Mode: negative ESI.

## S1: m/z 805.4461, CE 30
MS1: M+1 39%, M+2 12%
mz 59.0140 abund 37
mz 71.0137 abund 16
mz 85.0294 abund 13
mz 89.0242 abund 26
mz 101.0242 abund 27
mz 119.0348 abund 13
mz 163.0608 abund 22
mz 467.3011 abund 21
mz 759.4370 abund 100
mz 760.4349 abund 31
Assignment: No annotation. Retention 716 s.

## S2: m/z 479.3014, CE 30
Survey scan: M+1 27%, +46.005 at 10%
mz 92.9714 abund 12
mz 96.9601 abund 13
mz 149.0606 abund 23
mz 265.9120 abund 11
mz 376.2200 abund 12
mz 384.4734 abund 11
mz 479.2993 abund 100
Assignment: Ion formula probably C27H43O7-. Retention 724 s.

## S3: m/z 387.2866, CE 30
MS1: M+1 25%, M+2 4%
mz 61.9884 abund 8
mz 96.9599 abund 13
mz 102.0559 abund 100 "C4H8NO2-"
mz 133.1426 abund 7
mz 185.0140 abund 6
mz 200.9971 abund 6
mz 283.2771 abund 8
mz 341.2809 abund 17 "C19H37N2O3- (CH2O2 lost)"
mz 343.2970 abund 26 "C19H39N2O3- (CO2 lost)"
mz 387.2843 abund 28 "C20H39N2O5- precursor"
Assignment: Ion formula probably C20H39N2O5-. Retention 718 s.

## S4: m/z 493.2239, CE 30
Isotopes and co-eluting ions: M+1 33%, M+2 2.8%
mz 78.9588 abund 1
mz 96.9600 abund 70 "HO4S-"
mz 120.0819 abund 1
mz 124.0766 abund 1
mz 152.9957 abund 1
mz 448.2224 abund 1
mz 449.3266 abund 1
mz 493.2236 abund 100 "C24H38NaO7S- precursor"
Assignment: [M+Na-2H]- of C24H40O7S; a weak lead is Ursodeoxycholic acid 3-sulfate, CC(CCC(=O)O)C1CCC2C3C(O)CC4CC(OS(=O)(=O)O)CCC4(C)C3CCC12C or something close to it. Likely class: Steroids and steroid derivatives. This ion alone may not settle the call. Retention 717 s.

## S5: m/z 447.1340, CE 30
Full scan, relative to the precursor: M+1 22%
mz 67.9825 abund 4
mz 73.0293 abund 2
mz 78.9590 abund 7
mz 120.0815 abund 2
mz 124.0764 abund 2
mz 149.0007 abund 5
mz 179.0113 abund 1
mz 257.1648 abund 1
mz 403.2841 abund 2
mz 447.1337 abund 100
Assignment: Unknown. Retention 720 s.

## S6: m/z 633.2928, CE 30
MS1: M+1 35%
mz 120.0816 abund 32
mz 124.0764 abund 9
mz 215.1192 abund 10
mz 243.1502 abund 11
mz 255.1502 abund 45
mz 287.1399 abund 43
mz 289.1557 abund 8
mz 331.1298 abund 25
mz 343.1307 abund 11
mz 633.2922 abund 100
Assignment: No confident match or formula. Retention 716 s.

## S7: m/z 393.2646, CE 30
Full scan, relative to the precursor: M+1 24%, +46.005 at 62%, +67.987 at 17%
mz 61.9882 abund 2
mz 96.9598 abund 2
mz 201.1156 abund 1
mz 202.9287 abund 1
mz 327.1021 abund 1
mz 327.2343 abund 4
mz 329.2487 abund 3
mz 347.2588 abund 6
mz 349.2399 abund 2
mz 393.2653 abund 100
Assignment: Ion formula probably C23H37O5-. A better scan would help confirm this. Retention 722 s.

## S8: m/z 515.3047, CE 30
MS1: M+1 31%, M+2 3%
mz 79.9573 abund 1
mz 96.9599 abund 18 "HO4S-"
mz 128.8277 abund 1
mz 515.3044 abund 100 "C27H47O7S- precursor"
Assignment: Ion C27H47O7S-, likely [M-H]- of C27H48O7S; structure open. Likely class: Steroids and steroid derivatives. A better scan would help confirm this. Retention 729 s.
Ranked candidates for C27H48O7S [M-H]-: CC(CO)CCCC(C)C1CCC2C3C(O)CC4C(O)C(OS(=O)(=O)O)CCC4(C)C3CCC12C (0.12); CC(CCCC(C)C1CCC2C3C(O)CC4C(O)C(O)CCC4(C)C3CCC12C)COS(=O)(=O)O (0.09); CC(C)C(CCC(C)C1CC(O)C2C3CC(O)C4CC(O)CCC4(C)C3CCC12C)OS(=O)(=O)O (0.05); CC(CCCC(C)C1CCC2C1(C)CCC1C3(C)CCC(O)CC3CC(O)C12O)COS(=O)(=O)O (0.04); other (0.70)

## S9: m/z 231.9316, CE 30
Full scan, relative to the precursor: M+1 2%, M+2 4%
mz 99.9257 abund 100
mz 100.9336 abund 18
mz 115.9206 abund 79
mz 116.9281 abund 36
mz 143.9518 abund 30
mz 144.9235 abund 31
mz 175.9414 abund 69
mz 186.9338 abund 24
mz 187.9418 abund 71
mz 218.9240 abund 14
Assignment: Reads as inorganic or metal-containing ion. Retention 720 s.

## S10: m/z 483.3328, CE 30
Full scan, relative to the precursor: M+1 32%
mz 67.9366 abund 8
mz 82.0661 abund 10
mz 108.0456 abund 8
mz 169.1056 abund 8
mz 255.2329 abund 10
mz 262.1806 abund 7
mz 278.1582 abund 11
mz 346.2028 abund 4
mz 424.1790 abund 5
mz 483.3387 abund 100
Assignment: Not annotated. Retention 727 s.

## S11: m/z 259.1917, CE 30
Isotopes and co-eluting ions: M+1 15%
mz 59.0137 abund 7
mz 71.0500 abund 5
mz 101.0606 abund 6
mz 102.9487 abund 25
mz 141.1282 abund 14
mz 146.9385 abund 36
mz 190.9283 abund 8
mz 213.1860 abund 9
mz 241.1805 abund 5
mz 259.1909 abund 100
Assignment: The ion is C14H27O4-. Retention 728 s.

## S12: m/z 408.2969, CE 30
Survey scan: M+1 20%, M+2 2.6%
mz 61.9883 abund 19
mz 81.0226 abund 19 "C4H3NO-•"
mz 116.0714 abund 52 "C5H10NO2-"
mz 194.1021 abund 24
mz 195.1136 abund 51
mz 225.0172 abund 19
mz 247.2062 abund 29 "C17H27O-"
mz 291.1974 abund 18
mz 318.2642 abund 100 "C17H36NO4- (C3H6O3 lost)"
mz 362.2917 abund 84 "C19H40NO5- (CH2O2 lost)"
Assignment: Ion formula probably C20H42NO7-. A better scan would help confirm this. Retention 713 s.

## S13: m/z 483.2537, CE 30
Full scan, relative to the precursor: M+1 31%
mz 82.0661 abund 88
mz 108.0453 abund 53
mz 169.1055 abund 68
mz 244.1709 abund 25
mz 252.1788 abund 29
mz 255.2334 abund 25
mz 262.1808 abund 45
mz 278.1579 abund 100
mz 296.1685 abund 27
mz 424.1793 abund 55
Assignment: Ranked ion formulas (unconfirmed): C24H39N2O6S- 0.36. Precursor loses C3H9N to 424.1793. Retention 722 s.

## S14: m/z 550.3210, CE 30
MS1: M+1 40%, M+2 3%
mz 79.9572 abund 1
mz 96.9600 abund 2
mz 120.0123 abund 100 "C3H6NO2S-"
mz 204.1697 abund 1
mz 270.2178 abund 2
mz 365.2837 abund 2
mz 429.2993 abund 18 "C27H41O4-"
mz 430.3058 abund 2
mz 463.2838 abund 2
mz 550.3218 abund 36 "C30H48NO6S- precursor"
Assignment: Ion C30H48NO6S-, likely [M-H]- of C30H49NO6S; structure open. Retention 716 s.
Ranked candidates for C30H49NO6S [M-H]-: CC(CCC(SCC(N)C(=O)O)C(C)C(=O)O)C1CCC2C3C(=O)CC4CC(O)CCC4(C)C3CCC12C (in silico) (0.08); CC(CCCC(C)C1CCC2C3C(O)CC4CC(=O)CC(SCC(N)C(=O)O)C4(C)C3CCC12C)C(=O)O (in silico) (0.03); other (0.89)

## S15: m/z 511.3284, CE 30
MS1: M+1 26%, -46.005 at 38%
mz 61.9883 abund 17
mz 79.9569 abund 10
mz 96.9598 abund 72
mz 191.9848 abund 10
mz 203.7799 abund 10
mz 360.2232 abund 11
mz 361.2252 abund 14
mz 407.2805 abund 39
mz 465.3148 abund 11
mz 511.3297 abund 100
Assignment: Ion formula probably C28H47O8-. A better scan would help confirm this. Retention 719 s.

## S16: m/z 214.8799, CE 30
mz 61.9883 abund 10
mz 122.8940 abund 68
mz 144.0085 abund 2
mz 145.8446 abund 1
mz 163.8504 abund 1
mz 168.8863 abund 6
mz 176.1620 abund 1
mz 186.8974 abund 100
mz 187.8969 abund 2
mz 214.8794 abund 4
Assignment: Reads as inorganic or metal-containing ion. Retention 719 s.

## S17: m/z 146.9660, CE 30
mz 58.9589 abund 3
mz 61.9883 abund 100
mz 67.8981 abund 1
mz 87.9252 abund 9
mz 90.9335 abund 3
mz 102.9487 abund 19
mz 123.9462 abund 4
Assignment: Reads as inorganic or metal-containing ion. A better scan would help confirm this. Retention 726 s.

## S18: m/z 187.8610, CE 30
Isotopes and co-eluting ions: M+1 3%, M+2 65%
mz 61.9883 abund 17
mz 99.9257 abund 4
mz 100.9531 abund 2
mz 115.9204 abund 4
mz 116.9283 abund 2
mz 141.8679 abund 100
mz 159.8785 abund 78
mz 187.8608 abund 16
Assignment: Reads as inorganic or metal-containing ion. Retention 721 s.

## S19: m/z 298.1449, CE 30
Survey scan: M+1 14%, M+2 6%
mz 109.0291 abund 7 "C6H5O2-"
mz 141.9594 abund 2
mz 146.0369 abund 3 "C9H6O2-•"
mz 159.0446 abund 3 "C10H7O2-"
mz 172.0529 abund 3 "C11H8O2-•"
mz 185.0603 abund 6 "C12H9O2-"
mz 186.0673 abund 2
mz 213.0552 abund 2 "C13H9O3- (C5H11N lost)"
mz 298.1447 abund 100 "C18H20NO3- precursor"
Assignment: Tentatively O=C(C=CC=CC=Cc1ccc(O)c(O)c1)N1CCCCC1 (C18H21NO3, [M-H]-). Retention 723 s.
Ranked candidates for C18H21NO3 [M-H]-: O=C(C=CC=CC=Cc1ccc(O)c(O)c1)N1CCCCC1 (0.53); other (0.47)

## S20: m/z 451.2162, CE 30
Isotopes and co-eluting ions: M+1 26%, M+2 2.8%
mz 68.0036 abund 5
mz 96.9599 abund 75 "HO4S-"
mz 104.8653 abund 1
mz 283.2635 abund 1
mz 317.1620 abund 1
mz 380.8959 abund 1
mz 405.2637 abund 26
mz 406.2671 abund 2
mz 407.3167 abund 2
mz 451.2155 abund 100 "C24H35O6S- precursor"
Assignment: Ion formula probably C24H35O6S-. Likely class: Steroids and steroid derivatives. Retention 728 s.

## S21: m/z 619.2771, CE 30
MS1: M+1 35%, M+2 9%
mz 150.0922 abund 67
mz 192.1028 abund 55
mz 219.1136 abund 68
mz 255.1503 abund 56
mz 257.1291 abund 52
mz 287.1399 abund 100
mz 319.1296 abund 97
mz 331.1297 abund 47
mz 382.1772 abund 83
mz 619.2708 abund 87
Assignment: Ranked ion formulas (unconfirmed): C33H39N4O8- 0.34. Retention 721 s.

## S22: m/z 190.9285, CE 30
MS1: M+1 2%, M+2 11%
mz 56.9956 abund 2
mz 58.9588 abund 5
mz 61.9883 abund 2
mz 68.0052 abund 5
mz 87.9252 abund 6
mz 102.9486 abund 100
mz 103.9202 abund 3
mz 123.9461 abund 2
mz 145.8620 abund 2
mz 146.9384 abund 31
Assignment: Reads as inorganic or metal-containing ion. Retention 722 s.

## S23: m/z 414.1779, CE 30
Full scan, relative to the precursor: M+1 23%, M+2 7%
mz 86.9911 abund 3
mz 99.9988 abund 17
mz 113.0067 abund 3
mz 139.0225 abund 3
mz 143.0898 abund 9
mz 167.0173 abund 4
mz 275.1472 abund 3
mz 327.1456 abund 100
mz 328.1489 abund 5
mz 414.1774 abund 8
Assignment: Ranked ion formulas (unconfirmed): C20H32NO4S2- 0.35. Retention 728 s.

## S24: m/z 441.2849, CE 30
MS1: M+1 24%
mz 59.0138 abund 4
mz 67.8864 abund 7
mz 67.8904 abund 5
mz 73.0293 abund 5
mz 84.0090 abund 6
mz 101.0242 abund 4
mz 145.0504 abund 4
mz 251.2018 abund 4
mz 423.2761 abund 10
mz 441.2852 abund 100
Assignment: Ion formula probably C24H41O7-. A better scan would help confirm this. Retention 719 s.

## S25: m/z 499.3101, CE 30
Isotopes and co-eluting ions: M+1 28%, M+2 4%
mz 61.9884 abund 3
mz 96.9598 abund 27 "HO4S-"
mz 98.9553 abund 1
mz 124.8287 abund 1
mz 315.6594 abund 1
mz 325.9276 abund 1
mz 397.4489 abund 1
mz 407.4510 abund 1
mz 499.3098 abund 100 "C27H47O6S- precursor"
Assignment: The ion is C27H47O6S-. A better scan would help confirm this. Retention 724 s.

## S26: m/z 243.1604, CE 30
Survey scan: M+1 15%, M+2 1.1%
mz 56.9746 abund 1
mz 61.9883 abund 1
mz 67.9068 abund 3
mz 67.9108 abund 1
mz 181.1596 abund 29 "C12H21O- (CH2O3 lost)"
mz 182.1622 abund 1
mz 199.1699 abund 1
mz 225.1495 abund 43 "C13H21O3- (H2O lost)"
mz 226.1520 abund 2
mz 243.1599 abund 100 "C13H23O4- precursor"
Assignment: [M-H]- of C13H24O4; probably Brassylic acid, O=C(O)CCCCCCCCCCCC(=O)O or a near isomer. Likely class: Fatty Acyls. Retention 724 s.
Ranked candidates for C13H24O4 [M-H]-: Brassylic acid, O=C(O)CCCCCCCCCCCC(=O)O (0.86); other (0.14)

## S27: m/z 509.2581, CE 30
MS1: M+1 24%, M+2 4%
mz 67.9069 abund 7
mz 96.9600 abund 13 "HO4S-"
mz 177.0918 abund 1 "C11H13O2-"
mz 281.2475 abund 1 "C18H33O2-"
mz 299.1597 abund 1
mz 443.0990 abund 1
mz 445.0776 abund 1
mz 481.2638 abund 10 "C26H41O6S- (CO lost)"
mz 482.2618 abund 1
mz 509.2552 abund 100 "C27H41O7S- precursor"
Assignment: Ion formula probably C27H41O7S-. Retention 726 s.

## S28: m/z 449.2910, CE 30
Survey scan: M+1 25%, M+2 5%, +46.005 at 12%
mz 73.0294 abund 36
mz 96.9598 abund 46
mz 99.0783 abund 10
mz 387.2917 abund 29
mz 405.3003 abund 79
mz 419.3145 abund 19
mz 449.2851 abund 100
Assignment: Precursor loses CO2 to 405.3003. Retention 725 s.

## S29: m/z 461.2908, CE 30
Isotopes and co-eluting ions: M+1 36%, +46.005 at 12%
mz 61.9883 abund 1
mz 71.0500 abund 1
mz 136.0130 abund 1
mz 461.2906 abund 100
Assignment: Ion formula probably C27H41O6-. A better scan would help confirm this. Retention 720 s.

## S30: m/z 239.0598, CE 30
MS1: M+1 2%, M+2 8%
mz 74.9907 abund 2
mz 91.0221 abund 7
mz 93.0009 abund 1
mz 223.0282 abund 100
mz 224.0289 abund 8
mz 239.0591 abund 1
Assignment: Ranked ion formulas (unconfirmed): C8H15O6S- 0.77. If right, neutral C8H16O6S, [M-H]-. If C8H15O6S-: assigned ions: 223.0282 C7H11O6S-, 91.0221 C3H7OS-. Retention 723 s.

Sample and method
Mass spectrometer: Thermo Scientific Q Exactive Plus
